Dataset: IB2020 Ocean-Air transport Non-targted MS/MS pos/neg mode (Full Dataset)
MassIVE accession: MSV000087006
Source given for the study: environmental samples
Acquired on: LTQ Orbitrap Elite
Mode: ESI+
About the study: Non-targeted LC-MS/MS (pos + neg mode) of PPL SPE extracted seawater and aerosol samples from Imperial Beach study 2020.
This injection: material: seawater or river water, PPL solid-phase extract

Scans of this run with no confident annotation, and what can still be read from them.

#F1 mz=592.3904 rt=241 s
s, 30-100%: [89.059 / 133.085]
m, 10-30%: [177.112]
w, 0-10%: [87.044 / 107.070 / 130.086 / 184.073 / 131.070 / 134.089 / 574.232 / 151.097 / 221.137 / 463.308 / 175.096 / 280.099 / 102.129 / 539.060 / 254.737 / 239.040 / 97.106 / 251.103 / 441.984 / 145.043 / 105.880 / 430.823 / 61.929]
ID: C26H58NO13+; most likely C26H54O13 as [M+NH4]+. No structure assigned. Likely class: Organooxygen compounds.
Peak formulas, by exact mass: m/z 177.112 C8H17O4+ | m/z 133.085 C6H13O3+ | m/z 131.070 C6H11O3+ | m/z 107.070 C4H11O3+ | m/z 89.059 C4H9O2+ | m/z 87.044 C4H7O2+
Structure candidates for C26H54O13 [M+NH4]+, most likely first: CCOCCOCCOCCOCCOCCOCCOCCOCCOCCOCCOCCOCCO 0.43 | OCCOCCOCCOCCOCCOCCCCOCCOCCOCCOCCOCCOCCO 0.05 | none of these 0.52

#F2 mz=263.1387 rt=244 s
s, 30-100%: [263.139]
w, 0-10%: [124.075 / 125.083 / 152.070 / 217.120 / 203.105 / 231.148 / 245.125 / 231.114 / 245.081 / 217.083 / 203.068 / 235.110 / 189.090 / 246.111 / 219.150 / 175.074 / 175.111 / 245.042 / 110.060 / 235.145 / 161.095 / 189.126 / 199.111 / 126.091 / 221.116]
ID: Mass differences fit NH3 to 246.111. Candidate ion formulas, none certain: C14H19N2O3+ 0.82. Under C14H19N2O3+: main product ions: 246.111 C14H16NO3+, 221.116 C13H17O3+, 189.090 C12H13O2+, 175.111 C12H15O+, 175.074 C11H11O2+, 161.095 C11H13O+, 152.070 C8H10NO2+, 126.091 C7H12NO+, 124.075 C7H10NO+, 110.060 C6H8NO+. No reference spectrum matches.

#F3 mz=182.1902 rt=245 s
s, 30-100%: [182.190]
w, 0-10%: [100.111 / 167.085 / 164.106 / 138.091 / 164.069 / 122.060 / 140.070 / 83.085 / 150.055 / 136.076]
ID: Ion formula C12H24N+; adduct and structure open.

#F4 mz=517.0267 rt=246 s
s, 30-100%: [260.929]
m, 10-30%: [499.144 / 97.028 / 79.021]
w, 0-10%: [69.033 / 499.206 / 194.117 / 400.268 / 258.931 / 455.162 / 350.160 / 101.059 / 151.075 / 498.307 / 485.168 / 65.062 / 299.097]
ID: Low-mass fragments fit 101.059 C5H9O2+, 97.028 C5H5O2+, 69.033 C4H5O+. No formula scored well. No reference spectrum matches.

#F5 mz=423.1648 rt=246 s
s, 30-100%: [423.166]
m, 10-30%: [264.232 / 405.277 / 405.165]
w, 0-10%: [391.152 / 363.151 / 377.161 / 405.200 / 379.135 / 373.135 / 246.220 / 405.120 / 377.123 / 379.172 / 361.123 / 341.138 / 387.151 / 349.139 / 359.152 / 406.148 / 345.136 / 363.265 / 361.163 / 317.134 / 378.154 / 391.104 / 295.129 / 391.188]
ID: Ion formula C21H27O9+; adduct and structure open. This scan alone may not settle the call.

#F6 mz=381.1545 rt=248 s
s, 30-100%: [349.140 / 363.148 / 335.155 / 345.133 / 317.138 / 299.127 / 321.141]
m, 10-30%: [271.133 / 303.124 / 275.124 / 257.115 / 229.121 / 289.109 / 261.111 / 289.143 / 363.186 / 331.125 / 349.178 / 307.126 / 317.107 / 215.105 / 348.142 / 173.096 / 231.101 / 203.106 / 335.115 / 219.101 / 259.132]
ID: Mass differences fit 2 H2O to 345.133, CH2O2 + H2O to 317.138, C6H10O5 to 219.101. No formula scored well. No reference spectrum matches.

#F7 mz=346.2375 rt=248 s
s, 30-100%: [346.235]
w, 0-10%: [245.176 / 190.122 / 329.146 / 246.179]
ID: Tentative composition C21H32NO3+.
Peak formulas, by exact mass: m/z 346.235 precursor | m/z 245.176 C16H23NO+• | m/z 190.122 C12H16NO+

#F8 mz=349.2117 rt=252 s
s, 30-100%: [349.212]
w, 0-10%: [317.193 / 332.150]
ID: Tentative composition C19H29N2O4+. This scan alone may not settle the call.
